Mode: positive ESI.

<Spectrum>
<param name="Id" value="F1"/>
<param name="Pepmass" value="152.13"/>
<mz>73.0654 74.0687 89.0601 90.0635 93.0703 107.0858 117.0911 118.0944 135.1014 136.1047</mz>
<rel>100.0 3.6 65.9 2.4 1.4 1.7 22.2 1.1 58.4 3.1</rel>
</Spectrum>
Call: No formula scored well. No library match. Retention 2217 s.

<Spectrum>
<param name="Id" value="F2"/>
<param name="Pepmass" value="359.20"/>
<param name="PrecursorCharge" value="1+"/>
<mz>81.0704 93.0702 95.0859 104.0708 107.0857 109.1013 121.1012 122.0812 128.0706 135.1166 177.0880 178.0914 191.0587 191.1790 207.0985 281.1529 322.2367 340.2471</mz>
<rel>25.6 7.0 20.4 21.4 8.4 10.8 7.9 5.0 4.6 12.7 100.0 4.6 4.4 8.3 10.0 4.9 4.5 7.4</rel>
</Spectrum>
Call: By mass alone: 135.1166 C10H15+, 121.1012 C9H13+, 109.1013 C8H13+, 107.0857 C8H11+, 104.0708 C4H10NO2+, 95.0859 C7H11+, 93.0702 C7H9+. No formula scored well. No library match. Retention 2225 s.

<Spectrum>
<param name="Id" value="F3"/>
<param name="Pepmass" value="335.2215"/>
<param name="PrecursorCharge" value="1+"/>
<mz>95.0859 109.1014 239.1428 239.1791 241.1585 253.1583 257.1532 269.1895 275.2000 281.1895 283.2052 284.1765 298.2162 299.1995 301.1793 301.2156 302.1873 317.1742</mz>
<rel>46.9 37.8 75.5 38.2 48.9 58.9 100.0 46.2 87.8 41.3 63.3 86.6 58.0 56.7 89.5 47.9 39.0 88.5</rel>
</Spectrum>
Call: By mass alone: 109.1014 C8H13+. No formula scored well. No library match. Retention 2220 s.

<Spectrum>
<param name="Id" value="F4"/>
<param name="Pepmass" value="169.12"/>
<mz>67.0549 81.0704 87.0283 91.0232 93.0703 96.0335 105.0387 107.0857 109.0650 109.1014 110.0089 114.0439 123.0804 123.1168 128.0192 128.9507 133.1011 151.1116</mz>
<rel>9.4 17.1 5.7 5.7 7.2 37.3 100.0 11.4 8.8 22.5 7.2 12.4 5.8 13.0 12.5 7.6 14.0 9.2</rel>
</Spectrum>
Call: By mass alone: 123.0804 C8H11O+, 109.0650 C7H9O+. No formula scored well. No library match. Retention 2218 s.

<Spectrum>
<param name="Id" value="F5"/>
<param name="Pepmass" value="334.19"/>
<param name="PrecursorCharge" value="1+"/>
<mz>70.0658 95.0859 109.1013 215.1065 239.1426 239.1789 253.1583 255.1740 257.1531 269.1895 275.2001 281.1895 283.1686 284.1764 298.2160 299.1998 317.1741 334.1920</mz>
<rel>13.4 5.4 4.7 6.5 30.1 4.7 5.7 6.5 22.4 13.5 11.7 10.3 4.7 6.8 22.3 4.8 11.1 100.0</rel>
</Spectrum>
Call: Probably not a sample metabolite as such: calcium adduct ion, CaC18H32NS+. Retention 2213 s.

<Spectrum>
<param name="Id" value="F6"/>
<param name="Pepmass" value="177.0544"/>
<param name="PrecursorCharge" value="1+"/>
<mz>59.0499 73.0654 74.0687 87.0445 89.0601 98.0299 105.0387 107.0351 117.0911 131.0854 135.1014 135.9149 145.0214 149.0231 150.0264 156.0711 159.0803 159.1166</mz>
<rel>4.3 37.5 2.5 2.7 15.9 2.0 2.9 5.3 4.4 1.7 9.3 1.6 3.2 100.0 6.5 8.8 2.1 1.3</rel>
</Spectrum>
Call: No formula scored well. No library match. Retention 2226 s.

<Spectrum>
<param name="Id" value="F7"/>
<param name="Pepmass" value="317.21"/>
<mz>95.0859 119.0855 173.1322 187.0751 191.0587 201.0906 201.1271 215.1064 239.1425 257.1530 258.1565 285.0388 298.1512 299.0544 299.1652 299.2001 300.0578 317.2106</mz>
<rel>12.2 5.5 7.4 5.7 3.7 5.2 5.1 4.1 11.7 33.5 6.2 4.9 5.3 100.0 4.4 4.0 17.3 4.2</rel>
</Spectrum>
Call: By mass alone: 173.1322 C13H17+, 119.0855 C9H11+, 95.0859 C7H11+. No formula scored well. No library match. Retention 2217 s.

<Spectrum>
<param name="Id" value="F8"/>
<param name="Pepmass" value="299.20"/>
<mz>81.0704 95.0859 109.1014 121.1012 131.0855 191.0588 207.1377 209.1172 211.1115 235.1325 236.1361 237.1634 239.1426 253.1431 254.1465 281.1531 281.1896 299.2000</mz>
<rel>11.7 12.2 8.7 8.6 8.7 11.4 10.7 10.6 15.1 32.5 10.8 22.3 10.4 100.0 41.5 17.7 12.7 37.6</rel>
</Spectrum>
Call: By mass alone: 131.0855 C10H11+, 121.1012 C9H13+, 109.1014 C8H13+, 95.0859 C7H11+. No formula scored well. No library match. Retention 2227 s.

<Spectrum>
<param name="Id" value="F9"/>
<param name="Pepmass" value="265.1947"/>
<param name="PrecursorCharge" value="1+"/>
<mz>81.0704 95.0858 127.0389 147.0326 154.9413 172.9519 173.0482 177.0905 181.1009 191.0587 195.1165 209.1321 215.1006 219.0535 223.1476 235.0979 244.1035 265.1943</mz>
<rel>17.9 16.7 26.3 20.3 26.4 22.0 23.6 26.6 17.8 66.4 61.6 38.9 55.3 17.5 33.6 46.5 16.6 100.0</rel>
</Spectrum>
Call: By mass alone: 95.0858 C7H11+. No formula scored well. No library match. Retention 2212 s.

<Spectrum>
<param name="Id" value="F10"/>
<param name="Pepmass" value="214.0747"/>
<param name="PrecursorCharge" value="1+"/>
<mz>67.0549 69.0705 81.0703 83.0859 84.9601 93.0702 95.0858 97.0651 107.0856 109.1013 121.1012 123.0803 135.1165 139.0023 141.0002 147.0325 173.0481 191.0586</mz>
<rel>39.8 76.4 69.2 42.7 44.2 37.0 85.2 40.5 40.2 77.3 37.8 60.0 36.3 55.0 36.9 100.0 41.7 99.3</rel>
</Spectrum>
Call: By mass alone: 135.1165 C10H15+, 123.0803 C8H11O+, 109.1013 C8H13+, 107.0856 C8H11+, 97.0651 C6H9O+, 95.0858 C7H11+, 93.0702 C7H9+. No formula scored well. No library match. Retention 2211 s.

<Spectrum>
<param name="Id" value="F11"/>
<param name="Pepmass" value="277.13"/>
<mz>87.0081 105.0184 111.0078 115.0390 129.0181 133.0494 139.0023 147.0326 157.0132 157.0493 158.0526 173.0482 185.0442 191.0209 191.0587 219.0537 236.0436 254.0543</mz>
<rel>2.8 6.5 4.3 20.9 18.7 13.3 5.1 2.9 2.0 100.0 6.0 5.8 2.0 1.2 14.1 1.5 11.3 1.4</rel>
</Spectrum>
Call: By mass alone: 133.0494 C5H9O4+, 129.0181 C5H5O4+, 115.0390 C5H7O3+, 105.0184 C3H5O4+. No formula scored well. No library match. Retention 2212 s.

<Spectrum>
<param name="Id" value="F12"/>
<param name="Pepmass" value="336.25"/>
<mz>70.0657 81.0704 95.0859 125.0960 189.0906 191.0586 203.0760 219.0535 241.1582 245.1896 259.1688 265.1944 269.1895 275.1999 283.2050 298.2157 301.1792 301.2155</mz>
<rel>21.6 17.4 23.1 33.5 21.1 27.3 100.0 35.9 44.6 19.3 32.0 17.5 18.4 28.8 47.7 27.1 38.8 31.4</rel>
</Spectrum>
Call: By mass alone: 125.0960 C8H13O+, 95.0859 C7H11+. No formula scored well. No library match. Retention 2213 s.

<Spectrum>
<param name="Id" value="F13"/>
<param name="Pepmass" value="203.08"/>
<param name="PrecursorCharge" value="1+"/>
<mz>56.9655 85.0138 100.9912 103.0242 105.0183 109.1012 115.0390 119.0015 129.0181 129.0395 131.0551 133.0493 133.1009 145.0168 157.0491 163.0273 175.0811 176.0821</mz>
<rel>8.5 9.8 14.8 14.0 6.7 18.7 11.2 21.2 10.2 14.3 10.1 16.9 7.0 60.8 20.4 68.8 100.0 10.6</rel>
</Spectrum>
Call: By mass alone: 157.0491 C7H9O4+, 133.0493 C5H9O4+, 129.0181 C5H5O4+. No formula scored well. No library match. Retention 2210 s.

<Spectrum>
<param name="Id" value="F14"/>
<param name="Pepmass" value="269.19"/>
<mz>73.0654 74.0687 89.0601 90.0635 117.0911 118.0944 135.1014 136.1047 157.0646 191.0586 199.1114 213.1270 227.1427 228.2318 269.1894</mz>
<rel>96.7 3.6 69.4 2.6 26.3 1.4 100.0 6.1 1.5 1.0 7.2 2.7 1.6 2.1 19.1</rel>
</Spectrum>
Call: Possibly a dimer of the ion at 135.1014. By mass alone: 135.1014 C6H15O3+. No formula scored well. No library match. Retention 2216 s.

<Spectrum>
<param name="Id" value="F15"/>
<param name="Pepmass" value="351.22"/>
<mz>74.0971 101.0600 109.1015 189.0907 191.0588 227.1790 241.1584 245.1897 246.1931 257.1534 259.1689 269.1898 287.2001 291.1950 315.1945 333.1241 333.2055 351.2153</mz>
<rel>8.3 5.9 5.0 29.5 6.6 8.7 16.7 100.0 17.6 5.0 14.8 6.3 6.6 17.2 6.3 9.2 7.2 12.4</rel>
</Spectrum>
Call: By mass alone: 109.1015 C8H13+, 101.0600 C5H9O2+. No formula scored well. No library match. Retention 2219 s.

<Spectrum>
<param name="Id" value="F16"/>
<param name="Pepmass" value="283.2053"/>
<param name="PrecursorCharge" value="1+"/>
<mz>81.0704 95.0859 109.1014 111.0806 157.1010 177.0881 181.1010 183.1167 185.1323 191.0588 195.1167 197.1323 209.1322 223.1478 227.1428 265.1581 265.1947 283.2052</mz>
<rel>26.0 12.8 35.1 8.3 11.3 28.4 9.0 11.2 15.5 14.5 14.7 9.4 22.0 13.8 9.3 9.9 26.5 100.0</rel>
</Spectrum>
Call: By mass alone: 157.1010 C12H13+, 111.0806 C7H11O+, 109.1014 C8H13+. No formula scored well. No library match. Retention 2221 s.

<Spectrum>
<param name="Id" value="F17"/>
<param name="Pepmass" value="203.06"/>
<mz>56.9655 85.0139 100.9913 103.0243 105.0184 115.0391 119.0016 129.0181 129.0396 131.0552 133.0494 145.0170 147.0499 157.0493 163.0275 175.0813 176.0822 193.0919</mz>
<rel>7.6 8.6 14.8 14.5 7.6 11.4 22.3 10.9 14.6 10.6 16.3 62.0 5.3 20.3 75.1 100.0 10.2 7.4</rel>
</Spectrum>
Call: No formula scored well. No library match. Retention 2225 s.

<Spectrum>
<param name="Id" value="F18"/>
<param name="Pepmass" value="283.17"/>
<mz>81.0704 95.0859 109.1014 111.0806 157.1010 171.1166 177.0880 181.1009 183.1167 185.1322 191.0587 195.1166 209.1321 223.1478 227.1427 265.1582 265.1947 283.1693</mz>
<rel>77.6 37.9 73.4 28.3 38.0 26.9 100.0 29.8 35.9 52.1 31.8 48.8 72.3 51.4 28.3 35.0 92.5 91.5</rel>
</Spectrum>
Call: By mass alone: 171.1166 C13H15+, 157.1010 C12H13+, 111.0806 C7H11O+, 109.1014 C8H13+. No formula scored well. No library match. Retention 2219 s.

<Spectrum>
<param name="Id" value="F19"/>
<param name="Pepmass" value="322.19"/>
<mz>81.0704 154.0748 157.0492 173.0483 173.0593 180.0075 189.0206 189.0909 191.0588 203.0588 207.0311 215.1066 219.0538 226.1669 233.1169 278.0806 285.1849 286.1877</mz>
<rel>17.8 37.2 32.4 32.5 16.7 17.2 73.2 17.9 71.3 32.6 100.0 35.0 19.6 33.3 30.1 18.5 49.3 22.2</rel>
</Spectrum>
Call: No formula scored well. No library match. Retention 2232 s.

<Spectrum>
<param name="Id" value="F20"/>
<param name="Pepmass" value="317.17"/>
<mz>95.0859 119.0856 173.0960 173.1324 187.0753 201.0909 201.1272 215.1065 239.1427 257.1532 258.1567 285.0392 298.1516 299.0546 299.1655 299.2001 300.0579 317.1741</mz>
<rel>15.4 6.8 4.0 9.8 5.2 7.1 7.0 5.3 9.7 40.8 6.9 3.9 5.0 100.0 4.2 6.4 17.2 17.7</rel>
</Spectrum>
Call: By mass alone: 173.1324 C13H17+, 119.0856 C9H11+. No formula scored well. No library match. Retention 2223 s.

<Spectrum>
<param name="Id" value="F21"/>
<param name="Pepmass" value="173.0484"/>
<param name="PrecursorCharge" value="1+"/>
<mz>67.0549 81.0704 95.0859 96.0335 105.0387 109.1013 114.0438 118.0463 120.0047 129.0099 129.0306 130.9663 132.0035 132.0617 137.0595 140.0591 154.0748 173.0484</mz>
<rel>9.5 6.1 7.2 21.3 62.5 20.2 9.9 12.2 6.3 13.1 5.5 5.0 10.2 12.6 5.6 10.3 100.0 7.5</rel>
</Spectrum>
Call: No formula scored well. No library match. Retention 2229 s.

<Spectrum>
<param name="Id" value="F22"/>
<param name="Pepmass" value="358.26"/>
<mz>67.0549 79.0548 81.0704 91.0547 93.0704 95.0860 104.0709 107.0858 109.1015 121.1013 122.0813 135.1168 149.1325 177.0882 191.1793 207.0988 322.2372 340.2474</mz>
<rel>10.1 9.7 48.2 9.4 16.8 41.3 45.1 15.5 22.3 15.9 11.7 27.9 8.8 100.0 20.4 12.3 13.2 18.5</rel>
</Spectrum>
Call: By mass alone: 149.1325 C11H17+, 135.1168 C10H15+, 122.0813 C4H12NO3+, 121.1013 C9H13+, 109.1015 C8H13+, 107.0858 C8H11+, 104.0709 C4H10NO2+. No formula scored well. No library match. Retention 2225 s.

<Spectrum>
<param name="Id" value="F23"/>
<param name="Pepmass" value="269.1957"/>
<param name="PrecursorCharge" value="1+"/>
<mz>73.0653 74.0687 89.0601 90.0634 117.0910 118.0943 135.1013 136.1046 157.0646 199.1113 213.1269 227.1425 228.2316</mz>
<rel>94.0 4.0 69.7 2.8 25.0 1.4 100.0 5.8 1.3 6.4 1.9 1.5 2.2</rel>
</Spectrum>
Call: Possibly a dimer of the ion at 135.1013. By mass alone: 135.1013 C6H15O3+. No formula scored well. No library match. Retention 2210 s.

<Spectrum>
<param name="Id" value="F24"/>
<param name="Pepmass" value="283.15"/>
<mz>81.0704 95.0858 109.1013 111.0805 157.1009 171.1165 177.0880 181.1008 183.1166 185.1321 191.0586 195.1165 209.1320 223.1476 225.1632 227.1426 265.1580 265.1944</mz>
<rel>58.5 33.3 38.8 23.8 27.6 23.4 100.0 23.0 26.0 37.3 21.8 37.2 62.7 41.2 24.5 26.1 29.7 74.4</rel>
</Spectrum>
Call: By mass alone: 171.1165 C13H15+, 157.1009 C12H13+, 111.0805 C7H11O+, 109.1013 C8H13+, 95.0858 C7H11+. No formula scored well. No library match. Retention 2213 s.

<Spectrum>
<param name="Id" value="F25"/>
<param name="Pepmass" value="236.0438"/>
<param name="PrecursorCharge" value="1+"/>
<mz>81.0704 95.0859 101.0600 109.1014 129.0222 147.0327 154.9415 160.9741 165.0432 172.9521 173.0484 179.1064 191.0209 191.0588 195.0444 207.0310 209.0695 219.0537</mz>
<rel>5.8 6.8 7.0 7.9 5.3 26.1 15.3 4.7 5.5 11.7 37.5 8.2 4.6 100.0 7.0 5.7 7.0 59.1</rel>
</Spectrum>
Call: By mass alone: 101.0600 C5H9O2+. No formula scored well. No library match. Retention 2222 s.

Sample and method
Sample origin: Aspergillus wentii
Acquired on: Q Exactive
Project: FAC-MS A terreus
Keywords: FAC-MS
Accession: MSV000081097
